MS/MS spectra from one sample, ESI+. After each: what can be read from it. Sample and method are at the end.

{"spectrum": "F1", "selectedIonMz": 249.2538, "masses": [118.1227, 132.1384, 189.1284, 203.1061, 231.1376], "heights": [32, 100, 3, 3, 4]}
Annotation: Low-mass fragments fit 132.1384 C7H18NO+, 118.1227 C6H16NO+. It comes off at 1565 s.

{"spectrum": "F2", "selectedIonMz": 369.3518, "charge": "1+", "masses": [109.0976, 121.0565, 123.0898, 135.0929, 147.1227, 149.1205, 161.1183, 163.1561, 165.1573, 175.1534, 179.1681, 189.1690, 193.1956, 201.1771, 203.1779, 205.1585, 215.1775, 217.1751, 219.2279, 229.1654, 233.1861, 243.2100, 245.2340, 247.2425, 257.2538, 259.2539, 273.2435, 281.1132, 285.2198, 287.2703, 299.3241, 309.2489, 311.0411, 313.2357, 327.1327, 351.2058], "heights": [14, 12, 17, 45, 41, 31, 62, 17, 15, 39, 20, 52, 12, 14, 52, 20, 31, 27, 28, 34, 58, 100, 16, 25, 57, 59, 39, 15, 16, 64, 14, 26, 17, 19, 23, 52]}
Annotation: The ion is C27H45+. A better scan would help confirm this. It comes off at 1567 s.

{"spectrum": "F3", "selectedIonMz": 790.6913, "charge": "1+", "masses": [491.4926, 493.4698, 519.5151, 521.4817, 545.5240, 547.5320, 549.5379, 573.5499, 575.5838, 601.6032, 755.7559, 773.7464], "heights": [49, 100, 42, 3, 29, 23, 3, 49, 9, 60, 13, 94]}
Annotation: The ion is C49H92NO6+. A better scan would help confirm this. It comes off at 1568 s.

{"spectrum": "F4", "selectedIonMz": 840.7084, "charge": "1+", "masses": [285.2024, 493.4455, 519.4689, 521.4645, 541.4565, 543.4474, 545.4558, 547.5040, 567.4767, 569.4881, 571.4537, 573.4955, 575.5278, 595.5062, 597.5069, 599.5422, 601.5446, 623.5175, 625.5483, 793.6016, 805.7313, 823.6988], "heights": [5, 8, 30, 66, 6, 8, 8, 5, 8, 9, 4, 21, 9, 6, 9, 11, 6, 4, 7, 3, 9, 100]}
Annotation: Best ion formula, uncertain: C53H94NO6+. A better scan would help confirm this. It comes off at 1570 s.

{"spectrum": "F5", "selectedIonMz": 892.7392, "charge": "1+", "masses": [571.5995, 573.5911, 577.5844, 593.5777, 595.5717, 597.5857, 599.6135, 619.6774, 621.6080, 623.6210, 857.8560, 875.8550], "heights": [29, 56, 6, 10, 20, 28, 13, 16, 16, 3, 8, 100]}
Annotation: Best ion formula, uncertain: C57H98NO6+. A better scan would help confirm this. It comes off at 1574 s.

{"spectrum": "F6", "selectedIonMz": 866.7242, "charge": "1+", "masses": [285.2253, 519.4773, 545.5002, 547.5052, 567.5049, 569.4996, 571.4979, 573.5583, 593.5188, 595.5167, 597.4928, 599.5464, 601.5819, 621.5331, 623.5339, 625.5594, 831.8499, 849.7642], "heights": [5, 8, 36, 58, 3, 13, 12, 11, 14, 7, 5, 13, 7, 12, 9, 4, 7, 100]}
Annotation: Best ion formula, uncertain: C55H96NO6+. It comes off at 1575 s.

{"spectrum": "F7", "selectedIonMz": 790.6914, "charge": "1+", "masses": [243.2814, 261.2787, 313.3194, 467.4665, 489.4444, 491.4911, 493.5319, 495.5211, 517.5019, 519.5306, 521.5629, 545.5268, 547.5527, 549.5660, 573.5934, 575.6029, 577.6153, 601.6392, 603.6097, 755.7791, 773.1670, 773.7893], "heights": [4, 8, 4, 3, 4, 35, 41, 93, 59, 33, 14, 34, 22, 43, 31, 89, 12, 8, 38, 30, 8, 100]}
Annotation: Best ion formula, uncertain: C49H92NO6+. It comes off at 1580 s.

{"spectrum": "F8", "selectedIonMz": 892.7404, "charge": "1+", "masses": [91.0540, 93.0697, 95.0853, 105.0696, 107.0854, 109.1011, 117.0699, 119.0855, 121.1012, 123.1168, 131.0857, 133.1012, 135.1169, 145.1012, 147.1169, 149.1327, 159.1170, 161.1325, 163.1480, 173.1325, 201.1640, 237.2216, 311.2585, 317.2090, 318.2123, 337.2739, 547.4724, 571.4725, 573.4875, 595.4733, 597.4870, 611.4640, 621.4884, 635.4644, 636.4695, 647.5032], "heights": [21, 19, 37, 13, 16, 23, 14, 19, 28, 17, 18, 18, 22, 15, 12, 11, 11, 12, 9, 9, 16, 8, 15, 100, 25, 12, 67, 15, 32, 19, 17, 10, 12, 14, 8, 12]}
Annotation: The ion is C57H98NO6+. Class: Glycerolipids. (p = 1.00). It comes off at 1583 s.
Assigned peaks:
91.0540 = C7H7+
93.0697 = C7H9+
95.0853 = C7H11+
105.0696 = C8H9+
107.0854 = C8H11+
109.1011 = C8H13+
117.0699 = C9H9+
119.0855 = C9H11+
121.1012 = C9H13+
123.1168 = C9H15+
131.0857 = C10H11+
133.1012 = C10H13+
135.1169 = C10H15+
145.1012 = C11H13+
147.1169 = C11H15+
149.1327 = C11H17+
159.1170 = C12H15+
161.1325 = C12H17+
163.1480 = C12H19+
173.1325 = C13H17+
201.1640 = C15H21+
237.2216 = C16H29O+
311.2585 = C19H35O3+
337.2739 = C21H37O3+
547.4724 = C35H63O4+
571.4725 = C37H63O4+
573.4875 = C37H65O4+
595.4733 = C39H63O4+
597.4870 = C39H65O4+
621.4884 = C41H65O4+
635.4644 = C41H63O5+
647.5032 = C43H67O4+

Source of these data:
Instrument: LTQ Velos ETD
This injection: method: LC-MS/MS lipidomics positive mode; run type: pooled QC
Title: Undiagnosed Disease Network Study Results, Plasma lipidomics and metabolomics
